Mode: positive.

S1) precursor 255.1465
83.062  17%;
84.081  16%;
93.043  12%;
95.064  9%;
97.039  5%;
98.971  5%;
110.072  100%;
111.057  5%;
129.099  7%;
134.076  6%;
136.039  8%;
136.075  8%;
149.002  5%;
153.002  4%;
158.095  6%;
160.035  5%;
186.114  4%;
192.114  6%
C11H19N4O3+; most likely C11H18N4O3 as [M+H]+. No structure assigned. Likely class: Carboxylic acids and derivatives. tR 212 s.
Possible structures for C11H18N4O3 [M+H]+ (probability): histidyl-dl-valine, CC(C)C(NC(=O)C(N)Cc1cnc[nH]1)C(=O)O (0.10) | CC(C)(C)OC(=O)NC(Cc1cnc[nH]1)C(N)=O (in silico) (0.06) | not listed (0.84)
Peak formulas, by exact mass: 192.114: C10H14N3O+ (CH5NO2 lost) | 186.114: C9H16NO3+ (C2H3N3 lost) | 136.075: C8H10NO+ (C3H9N3O2 lost) | 136.039: C7H6NO2+ (C4H13N3O lost) | 111.057: C5H7N2O+ (C6H12N2O2 lost) | 110.072: C5H8N3+ (C6H11NO3 lost) | 97.039: C4H5N2O+ (C7H14N2O2 lost) | 84.081: C5H10N+ (C6H9N3O3 lost) | 83.062: C4H7N2+ (C7H12N2O3 lost)

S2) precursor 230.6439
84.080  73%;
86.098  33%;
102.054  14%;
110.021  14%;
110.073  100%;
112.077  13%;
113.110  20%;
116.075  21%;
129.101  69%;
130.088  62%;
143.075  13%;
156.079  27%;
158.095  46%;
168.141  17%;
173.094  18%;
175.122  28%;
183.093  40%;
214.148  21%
No confident formula. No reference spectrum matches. tR 220 s.

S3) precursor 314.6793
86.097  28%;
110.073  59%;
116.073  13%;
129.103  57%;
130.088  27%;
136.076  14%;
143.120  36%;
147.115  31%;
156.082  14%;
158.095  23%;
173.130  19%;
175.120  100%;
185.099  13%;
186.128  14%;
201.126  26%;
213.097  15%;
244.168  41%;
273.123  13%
Fragments with one fitting formula: 86.097 C5H12N+. No confident formula. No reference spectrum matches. tR 224 s.

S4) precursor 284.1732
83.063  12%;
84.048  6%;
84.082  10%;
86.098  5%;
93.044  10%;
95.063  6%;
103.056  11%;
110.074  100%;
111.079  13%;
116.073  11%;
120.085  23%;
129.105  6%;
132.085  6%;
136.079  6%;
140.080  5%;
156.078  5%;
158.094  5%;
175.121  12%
Fragments with one fitting formula: 86.098 C5H12N+, 84.082 C5H10N+. No confident formula. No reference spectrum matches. tR 224 s.

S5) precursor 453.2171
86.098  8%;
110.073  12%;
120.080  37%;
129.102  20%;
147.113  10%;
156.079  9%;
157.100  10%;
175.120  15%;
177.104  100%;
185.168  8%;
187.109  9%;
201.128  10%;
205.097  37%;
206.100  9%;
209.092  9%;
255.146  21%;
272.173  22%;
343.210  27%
Fragments with one fitting formula: 86.098 C5H12N+. No confident formula. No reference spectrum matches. tR 229 s.

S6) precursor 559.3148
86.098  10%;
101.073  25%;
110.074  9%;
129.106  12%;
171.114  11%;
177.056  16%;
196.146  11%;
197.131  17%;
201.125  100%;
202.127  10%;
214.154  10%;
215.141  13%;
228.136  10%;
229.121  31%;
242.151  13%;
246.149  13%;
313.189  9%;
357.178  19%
Best ion formula, uncertain: C24H43N6O9+. tR 230 s.
Peak formulas, by exact mass: 246.149: C15H20NO2+ | 242.151: C11H20N3O3+ | 228.136: C10H18N3O3+ | 215.141: C10H19N2O3+ | 201.125: C9H17N2O3+ | 196.146: C10H18N3O+ | 177.056: C10H9O3+ | 171.114: C8H15N2O2+ | 101.073: C4H9N2O+ | 86.098: C5H12N+

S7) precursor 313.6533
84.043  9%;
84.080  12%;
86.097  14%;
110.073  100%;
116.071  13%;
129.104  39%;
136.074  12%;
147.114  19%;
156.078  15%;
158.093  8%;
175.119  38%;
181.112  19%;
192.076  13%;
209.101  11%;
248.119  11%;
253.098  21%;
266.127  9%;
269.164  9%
Fragments with one fitting formula: 86.097 C5H12N+, 84.080 C5H10N+. No confident formula. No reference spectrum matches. tR 230 s.

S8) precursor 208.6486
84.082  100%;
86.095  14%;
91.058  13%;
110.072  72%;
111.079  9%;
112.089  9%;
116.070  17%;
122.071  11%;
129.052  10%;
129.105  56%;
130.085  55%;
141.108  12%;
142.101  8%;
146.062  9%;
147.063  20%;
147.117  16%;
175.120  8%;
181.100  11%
No confident formula. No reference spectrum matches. tR 231 s.

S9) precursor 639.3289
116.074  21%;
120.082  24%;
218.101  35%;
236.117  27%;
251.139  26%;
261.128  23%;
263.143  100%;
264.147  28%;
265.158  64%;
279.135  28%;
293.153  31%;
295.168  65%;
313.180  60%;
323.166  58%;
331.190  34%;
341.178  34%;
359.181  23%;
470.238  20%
Best ion formula, uncertain: C30H47N4O11+. A better scan would help confirm this. tR 239 s.
Possible structures for C30H46N4O11 [M+H]+ (probability): CC(C)CC(NC(=O)C(NCC(=O)C(O)C(O)C(O)CO)C(C)O)C(=O)NC(Cc1ccccc1)C(=O)N1CCCC1C(=O)O (in silico) (0.07) | CCC(C)C(NC(=O)C(NCC(=O)C(O)C(O)C(O)CO)C(C)O)C(=O)NC(Cc1ccccc1)C(=O)N1CCCC1C(=O)O (in silico) (0.04) | not listed (0.89)
Peak formulas, by exact mass: 323.166: C21H23O3+ | 279.135: C14H19N2O4+ | 261.128: C19H17O+ | 251.139: C13H19N2O3+ | 120.082: C8H10N+

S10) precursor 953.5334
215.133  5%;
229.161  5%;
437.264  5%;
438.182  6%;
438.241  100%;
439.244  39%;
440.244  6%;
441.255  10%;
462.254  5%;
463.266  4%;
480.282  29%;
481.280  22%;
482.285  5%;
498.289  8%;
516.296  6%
Best ion formula, uncertain: C48H73N8O12+. Another ion of the same compound would help confirm this. tR 244 s.
Peak formulas, by exact mass: 229.161: C16H21O+

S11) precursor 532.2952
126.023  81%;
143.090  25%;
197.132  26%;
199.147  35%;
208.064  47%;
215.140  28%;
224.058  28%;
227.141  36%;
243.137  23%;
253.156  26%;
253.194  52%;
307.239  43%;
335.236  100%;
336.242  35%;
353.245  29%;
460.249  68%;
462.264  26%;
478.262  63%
C26H46NO8S+; most likely C26H45NO8S as [M+H]+. No structure assigned. Likely class: Steroids and steroid derivatives. tR 255 s.
Possible structures for C26H45NO8S [M+H]+ (probability): CC(CC(O)C(=O)NCCS(=O)(=O)O)C1CCC2C3C(O)CC4CC(O)CCC4(C)C3CC(O)C12C (0.45) | CC(CC(O)C(=O)NCCS(=O)(=O)O)C1CC(O)C2C3C(O)CC4CC(O)CCC4(C)C3CCC12C (0.07) | not listed (0.48)
Peak formulas, by exact mass: 478.262: C26H40NO5S+ (3 H2O lost) | 353.245: C24H33O2+ (C2H13NO6S lost) | 335.236: C24H31O+ (C2H15NO7S lost) | 253.194: C19H25+ | 243.137: C16H19O2+ | 208.064: C7H14NO4S+ | 199.147: C15H19+ | 197.132: C15H17+ | 143.090: C8H15S+ | 126.023: C2H8NO3S+

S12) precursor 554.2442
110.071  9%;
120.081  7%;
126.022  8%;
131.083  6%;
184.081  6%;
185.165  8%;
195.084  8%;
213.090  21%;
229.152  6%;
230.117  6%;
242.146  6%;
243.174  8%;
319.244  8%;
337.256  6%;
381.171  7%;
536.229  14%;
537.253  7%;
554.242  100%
Mass differences fit H2O to 536.229. No confident formula. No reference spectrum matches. tR 269 s.

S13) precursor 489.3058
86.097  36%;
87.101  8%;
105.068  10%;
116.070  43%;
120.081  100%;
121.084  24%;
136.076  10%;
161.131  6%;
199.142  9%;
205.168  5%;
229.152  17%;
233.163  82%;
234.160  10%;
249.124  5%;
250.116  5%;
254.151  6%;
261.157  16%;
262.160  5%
C26H41N4O5+; most likely C26H40N4O5 as [M+H]+. No structure assigned. Likely class: Polypeptides. A better scan would help confirm this. tR 276 s.
Peak formulas, by exact mass: 261.157: C10H21N4O4+ | 254.151: C12H20N3O3+ | 249.124: C13H17N2O3+ | 234.160: C13H20N3O+ | 233.163: C9H21N4O3+ | 161.131: C7H17N2O2+ | 136.076: C8H10NO+ | 120.081: C8H10N+ | 116.070: C5H10NO2+ | 105.068: C8H9+ | 86.097: C5H12N+

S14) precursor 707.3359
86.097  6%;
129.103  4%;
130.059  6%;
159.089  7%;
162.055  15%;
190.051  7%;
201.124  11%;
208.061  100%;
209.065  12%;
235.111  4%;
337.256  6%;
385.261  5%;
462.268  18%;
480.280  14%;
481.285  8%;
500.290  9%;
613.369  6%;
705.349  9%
Fragments with one fitting formula: 86.097 C5H12N+. Formula candidates: C42H47N2O8+ (score 0.43, explains 87%). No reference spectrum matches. tR 286 s.

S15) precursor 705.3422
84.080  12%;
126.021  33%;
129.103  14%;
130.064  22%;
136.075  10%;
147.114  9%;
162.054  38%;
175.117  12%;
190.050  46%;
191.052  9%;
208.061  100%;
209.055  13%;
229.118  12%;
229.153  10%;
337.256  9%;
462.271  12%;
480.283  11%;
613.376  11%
Fragments with one fitting formula: 84.080 C5H10N+. No confident formula. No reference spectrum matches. tR 286 s.

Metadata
Species: Mus musculus
Instrument: maXis
Sample metadata: treatment: gavage of Glycocholic acid; background: antibiotic treated (ampicillin, vancomycin, neomycin, metronidazole); extract: methanol-water (7:3); material: jejunum; method: C18 reverse phase, ESI positive, maXis Impact HD; health: healthy
Data set: Antibiotic Mice All Tissue
MassIVE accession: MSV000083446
